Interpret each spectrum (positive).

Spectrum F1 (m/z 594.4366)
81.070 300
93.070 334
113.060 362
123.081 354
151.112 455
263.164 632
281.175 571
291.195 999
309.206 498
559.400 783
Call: Tentative composition C34H60NO7+. RT = 390 s.
Fragment ions: 81.070 C6H9+ | 93.070 C7H9+ | 113.060 C6H9O2+ | 123.081 C8H11O+ | 151.112 C10H15O+ | 263.164 C16H23O3+ | 281.175 C16H25O4+ | 291.195 C18H27O3+ | 309.206 C18H29O4+ | 559.400 C34H55O6+ loss of H2O + NH3

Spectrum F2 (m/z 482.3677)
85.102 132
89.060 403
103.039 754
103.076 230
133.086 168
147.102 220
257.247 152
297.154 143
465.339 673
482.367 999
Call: [M+NH4]+ of C24H48O8; probably 3,6,9,12,15,18-Hexaoxatriacontanoic acid, CCCCCCCCCCCCOCCOCCOCCOCCOCCOCC(=O)O or a near isomer. Likely class: Carboxylic acids and derivatives. RT = 381 s.
Fragment ions: 85.102 C6H13+ | 89.060 C4H9O2+ | 103.039 C4H7O3+ | 103.076 C5H11O2+ | 133.086 C6H13O3+ | 147.102 C7H15O3+ | 257.247 C16H33O2+ | 297.154 C12H25O8+ loss of C12H27N | 482.367 C24H52NO8+ (precursor)
Chance of each structure for C24H48O8 [M+NH4]+: 3,6,9,12,15,18-Hexaoxatriacontanoic acid, CCCCCCCCCCCCOCCOCCOCCOCCOCCOCC(=O)O (0.72) | none of these (0.28)

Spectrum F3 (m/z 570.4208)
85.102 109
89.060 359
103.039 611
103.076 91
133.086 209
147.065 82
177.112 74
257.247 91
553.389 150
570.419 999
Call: [M+NH4]+ of C28H56O10; a weak lead is CCCCCCCCCCCCOCCOCCOCCOCCOCCOCCOCCOCC(=O)O or something close to it. Likely class: Carboxylic acids and derivatives. RT = 380 s.
Fragment ions: 85.102 C6H13+ | 89.060 C4H9O2+ | 103.039 C4H7O3+ | 103.076 C5H11O2+ | 133.086 C6H13O3+ | 147.065 C6H11O4+ | 177.112 C8H17O4+ | 257.247 C16H33O2+ | 570.419 C28H60NO10+ (precursor)
Chance of each structure for C28H56O10 [M+NH4]+: CCCCCCCCCCCCOCCOCCOCCOCCOCCOCCOCCOCC(=O)O (0.52) | none of these (0.48)

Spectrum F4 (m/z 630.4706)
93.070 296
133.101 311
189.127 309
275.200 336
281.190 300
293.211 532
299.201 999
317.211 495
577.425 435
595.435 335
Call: Tentative composition C38H64NO6+. RT = 405 s.
Fragment ions: 93.070 C7H9+ | 133.101 C10H13+ | 189.127 C13H17O+ | 275.200 C18H27O2+ | 281.190 C20H25O+ | 293.211 C18H29O3+ | 299.201 C20H27O2+ | 317.211 C20H29O3+ | 577.425 C38H57O4+ loss of 2 H2O + NH3 | 595.435 C38H59O5+ loss of H2O + NH3

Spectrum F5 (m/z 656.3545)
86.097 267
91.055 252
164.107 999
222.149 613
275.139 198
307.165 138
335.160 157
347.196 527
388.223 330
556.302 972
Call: Candidate ion formulas, none certain: C35H50N3O9+ 0.16. By mass alone: 164.107 C10H14NO+, 91.055 C7H7+, 86.097 C5H12N+. Commonly read as 91.055 (benzyl or tropylium), 86.097 (leucine or isoleucine immonium), though other structures fit. RT = 384 s

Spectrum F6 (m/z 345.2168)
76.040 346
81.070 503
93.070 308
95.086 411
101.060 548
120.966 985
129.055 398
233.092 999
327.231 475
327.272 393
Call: By mass alone: 129.055 C6H9O3+, 101.060 C5H9O2+, 95.086 C7H11+, 93.070 C7H9+, 81.070 C6H9+, 76.040 C2H6NO2+. RT = 387 s

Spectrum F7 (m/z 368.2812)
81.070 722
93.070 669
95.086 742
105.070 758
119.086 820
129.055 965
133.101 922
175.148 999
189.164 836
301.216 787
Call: Tentative composition C21H38NO4+. RT = 364 s.
Fragment ions: 81.070 C6H9+ | 93.070 C7H9+ | 95.086 C7H11+ | 105.070 C8H9+ | 119.086 C9H11+ | 129.055 C6H9O3+ | 133.101 C10H13+ | 175.148 C13H19+ loss of C8H19NO4 | 189.164 C14H21+ loss of C7H17NO4 | 301.216 C20H29O2+ loss of CH9NO2

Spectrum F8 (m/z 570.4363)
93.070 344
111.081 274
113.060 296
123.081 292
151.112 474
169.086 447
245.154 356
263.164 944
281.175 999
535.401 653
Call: Tentative composition C32H60NO7+. RT = 396 s.
Fragment ions: 93.070 C7H9+ | 111.081 C7H11O+ | 113.060 C6H9O2+ | 123.081 C8H11O+ | 151.112 C10H15O+ | 169.086 C9H13O3+ | 245.154 C16H21O2+ | 263.164 C16H23O3+ | 281.175 C16H25O4+ | 535.401 C32H55O6+ loss of H2O + NH3

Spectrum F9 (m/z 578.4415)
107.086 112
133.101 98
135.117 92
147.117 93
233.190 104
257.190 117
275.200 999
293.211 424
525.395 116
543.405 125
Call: Tentative composition C34H60NO6+. RT = 393 s.
Fragment ions: 107.086 C8H11+ | 133.101 C10H13+ | 135.117 C10H15+ | 147.117 C11H15+ | 233.190 C16H25O+ | 257.190 C18H25O+ | 275.200 C18H27O2+ | 293.211 C18H29O3+ | 525.395 C34H53O4+ loss of 2 H2O + NH3 | 543.405 C34H55O5+ loss of H2O + NH3

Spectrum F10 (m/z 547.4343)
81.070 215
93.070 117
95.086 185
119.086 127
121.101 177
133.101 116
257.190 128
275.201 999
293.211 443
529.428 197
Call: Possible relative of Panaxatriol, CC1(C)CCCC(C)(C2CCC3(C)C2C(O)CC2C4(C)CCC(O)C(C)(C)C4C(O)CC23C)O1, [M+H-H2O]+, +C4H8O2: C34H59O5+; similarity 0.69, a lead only. Candidate ion formulas, none certain: C34H59O5+ 0.58. Assuming C34H59O5+: fragment formulas: 293.211 C18H29O3+, 275.201 C18H27O2+, 257.190 C18H25O+, 133.101 C10H13+, 121.101 C9H13+, 119.086 C9H11+, 95.086 C7H11+, 93.070 C7H9+, 81.070 C6H9+. RT = 407 s

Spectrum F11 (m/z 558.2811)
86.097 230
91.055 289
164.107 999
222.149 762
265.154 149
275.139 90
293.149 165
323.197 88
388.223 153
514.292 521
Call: Tentative composition C29H40N3O8+. RT = 371 s.
Fragment ions: 86.097 C5H12N+ | 91.055 C7H7+ | 164.107 C10H14NO+ | 222.149 C13H20NO2+ | 265.154 C14H21N2O3+ | 275.139 C15H19N2O3+ | 293.149 C15H21N2O4+ | 323.197 C17H27N2O4+ | 388.223 C21H30N3O4+ loss of C8H10O4 | 514.292 C28H40N3O6+ loss of CO2

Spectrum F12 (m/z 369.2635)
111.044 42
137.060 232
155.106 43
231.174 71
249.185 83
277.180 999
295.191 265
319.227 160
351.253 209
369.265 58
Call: Candidate ion formulas, none certain: C21H37O5+ 0.94. If right, neutral C21H36O5, [M+H]+. Assuming C21H37O5+: peaks explained: 351.253 C21H35O4+, 319.227 C20H31O3+, 295.191 C17H27O4+, 249.185 C16H25O2+, 155.106 C9H15O2+, 137.060 C8H9O2+, 111.044 C6H7O2+. Losses from the precursor: H2O to 351.253. RT = 378 s

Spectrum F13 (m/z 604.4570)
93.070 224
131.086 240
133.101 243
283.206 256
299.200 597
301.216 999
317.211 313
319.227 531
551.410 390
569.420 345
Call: Tentative composition C36H62NO6+. RT = 402 s.
Fragment ions: 93.070 C7H9+ | 131.086 C10H11+ | 133.101 C10H13+ | 283.206 C20H27O+ | 299.200 C20H27O2+ | 301.216 C20H29O2+ | 317.211 C20H29O3+ | 319.227 C20H31O3+ | 551.410 C36H55O4+ loss of 2 H2O + NH3 | 569.420 C36H57O5+ loss of H2O + NH3

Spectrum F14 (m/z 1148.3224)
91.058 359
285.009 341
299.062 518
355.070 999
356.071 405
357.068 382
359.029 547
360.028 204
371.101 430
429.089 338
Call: Reads as siloxane background ion. RT = 407 s

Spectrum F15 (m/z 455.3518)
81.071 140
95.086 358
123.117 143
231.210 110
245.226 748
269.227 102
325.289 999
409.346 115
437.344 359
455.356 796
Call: Losses from the precursor: CH2O2 to 409.346. By mass alone: 123.117 C9H15+, 95.086 C7H11+, 81.071 C6H9+. RT = 396 s

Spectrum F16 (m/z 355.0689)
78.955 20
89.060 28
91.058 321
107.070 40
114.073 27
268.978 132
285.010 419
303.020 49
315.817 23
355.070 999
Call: By mass alone: 107.070 C4H11O3+, 89.060 C4H9O2+. RT = 405 s

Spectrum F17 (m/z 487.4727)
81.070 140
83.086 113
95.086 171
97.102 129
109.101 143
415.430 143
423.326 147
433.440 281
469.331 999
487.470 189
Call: Tentative composition C30H63O4+. RT = 392 s.
Fragment ions: 81.070 C6H9+ | 83.086 C6H11+ | 95.086 C7H11+ | 97.102 C7H13+ | 109.101 C8H13+ | 415.430 C30H55+ loss of H8O4 | 433.440 C30H57O+ loss of 3 H2O | 487.470 C30H63O4+ (precursor)

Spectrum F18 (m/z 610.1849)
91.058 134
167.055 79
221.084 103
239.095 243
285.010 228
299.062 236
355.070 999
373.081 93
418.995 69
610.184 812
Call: Reads as siloxane background ion. RT = 385 s

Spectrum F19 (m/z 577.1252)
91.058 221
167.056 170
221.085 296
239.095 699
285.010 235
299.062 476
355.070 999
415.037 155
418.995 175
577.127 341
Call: Reads as siloxane background ion. RT = 408 s

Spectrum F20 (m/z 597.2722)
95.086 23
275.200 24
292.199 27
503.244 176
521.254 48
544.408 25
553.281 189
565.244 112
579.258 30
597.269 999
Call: Tentative composition C34H37N4O6+. Likely class: Tetrapyrroles and derivatives. RT = 384 s.
Fragment ions: 95.086 C7H11+ | 275.200 C18H27O2+ | 521.254 C32H33N4O3+ loss of C2H4O3 | 553.281 C33H37N4O4+ loss of CO2 | 565.244 C33H33N4O5+ loss of CH4O | 579.258 C34H35N4O5+ loss of H2O | 597.269 C34H37N4O6+ (precursor)

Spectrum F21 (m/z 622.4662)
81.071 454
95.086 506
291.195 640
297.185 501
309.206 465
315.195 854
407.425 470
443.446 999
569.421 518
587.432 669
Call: Candidate ion formulas, none certain: C36H64NO7+ 0.41. By mass alone: 95.086 C7H11+, 81.071 C6H9+. RT = 399 s

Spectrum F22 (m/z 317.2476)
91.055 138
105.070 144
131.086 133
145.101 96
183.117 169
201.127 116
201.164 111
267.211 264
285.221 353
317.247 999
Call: C21H33O2+; most likely C21H32O2 as [M+H]+. No structure assigned. Likely class: Fatty Acyls. RT = 388 s.
Fragment ions: 91.055 C7H7+ | 105.070 C8H9+ | 131.086 C10H11+ loss of C11H22O2 | 145.101 C11H13+ loss of C10H20O2 | 201.127 C14H17O+ loss of C7H16O | 201.164 C15H21+ loss of C6H12O2 | 267.211 C20H27+ loss of CH6O2 | 285.221 C20H29O+ loss of CH4O | 317.247 C21H33O2+ (precursor)

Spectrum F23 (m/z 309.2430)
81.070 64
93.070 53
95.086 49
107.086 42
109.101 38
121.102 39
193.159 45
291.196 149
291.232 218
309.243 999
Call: C19H33O3+; most likely C19H32O3 as [M+H]+. No structure assigned. RT = 363 s.
Fragment ions: 81.070 C6H9+ | 93.070 C7H9+ | 95.086 C7H11+ | 107.086 C8H11+ | 109.101 C8H13+ | 121.102 C9H13+ loss of C10H20O3 | 193.159 C13H21O+ loss of C6H12O2 | 291.232 C19H31O2+ loss of H2O | 309.243 C19H33O3+ (precursor)
Chance of each structure for C19H32O3 [M+H]+: CCCCCc1cc(C)c(CCCCCCCCC(=O)O)o1 (0.30) | 8-(3,4-dimethyl-5-pentylfuran-2-yl)octanoic acid, CCCCCc1oc(CCCCCCCC(=O)O)c(C)c1C (0.03) | none of these (0.67)

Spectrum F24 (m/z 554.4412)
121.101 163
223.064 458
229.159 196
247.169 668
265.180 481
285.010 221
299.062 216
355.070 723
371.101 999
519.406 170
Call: Losses from the precursor: H2O + NH3 to 519.406. By mass alone: 121.101 C9H13+. RT = 401 s

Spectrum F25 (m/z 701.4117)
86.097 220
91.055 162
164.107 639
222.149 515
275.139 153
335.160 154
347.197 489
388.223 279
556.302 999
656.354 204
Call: Losses from the precursor: C2H7N to 656.354. By mass alone: 164.107 C10H14NO+, 91.055 C7H7+, 86.097 C5H12N+. Commonly read as 91.055 (benzyl or tropylium), 86.097 (leucine or isoleucine immonium), though other structures fit. RT = 383 s

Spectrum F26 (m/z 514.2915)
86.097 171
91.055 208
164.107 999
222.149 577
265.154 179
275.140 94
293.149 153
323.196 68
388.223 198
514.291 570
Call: Candidate ion formulas, none certain: C28H40N3O6+ 0.70. Assuming C28H40N3O6+: peaks explained: 388.223 C21H30N3O4+, 323.196 C17H27N2O4+, 293.149 C15H21N2O4+, 275.140 C15H19N2O3+, 265.154 C14H21N2O3+, 222.149 C13H20NO2+, 164.107 C10H14NO+, 91.055 C7H7+, 86.097 C5H12N+. RT = 370 s

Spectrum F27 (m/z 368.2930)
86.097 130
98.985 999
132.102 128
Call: By mass alone: 132.102 C6H14NO2+, 86.097 C5H12N+. RT = 393 s

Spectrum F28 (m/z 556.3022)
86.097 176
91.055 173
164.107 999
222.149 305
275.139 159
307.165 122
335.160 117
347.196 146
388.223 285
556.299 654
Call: Candidate ion formulas, none certain: C30H42N3O7+ 0.20. By mass alone: 164.107 C10H14NO+, 91.055 C7H7+, 86.097 C5H12N+. Commonly read as 91.055 (benzyl or tropylium), 86.097 (leucine or isoleucine immonium), though other structures fit. RT = 384 s

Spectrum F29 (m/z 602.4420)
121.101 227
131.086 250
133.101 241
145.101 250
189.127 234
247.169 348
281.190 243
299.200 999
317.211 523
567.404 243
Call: Tentative composition C36H60NO6+. RT = 396 s.
Fragment ions: 121.101 C9H13+ | 131.086 C10H11+ | 133.101 C10H13+ | 145.101 C11H13+ | 189.127 C13H17O+ | 247.169 C16H23O2+ | 281.190 C20H25O+ | 299.200 C20H27O2+ | 317.211 C20H29O3+ | 567.404 C36H55O5+ loss of H2O + NH3

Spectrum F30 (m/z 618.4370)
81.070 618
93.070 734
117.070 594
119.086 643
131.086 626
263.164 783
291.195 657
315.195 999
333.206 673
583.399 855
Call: Tentative composition C36H60NO7+. RT = 389 s.
Fragment ions: 81.070 C6H9+ | 93.070 C7H9+ | 117.070 C9H9+ | 119.086 C9H11+ | 131.086 C10H11+ | 263.164 C16H23O3+ | 291.195 C18H27O3+ | 315.195 C20H27O3+ | 333.206 C20H29O4+ | 583.399 C36H55O6+ loss of H2O + NH3

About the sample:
Source: Rivularia
Acquired on: Q Exactive
Method: metabolomics LC-MS/MS, positive mode, Q Exactive
Title: Native Metabolomics Protease Inhibitor Screening of Cyanobacteria Extracts
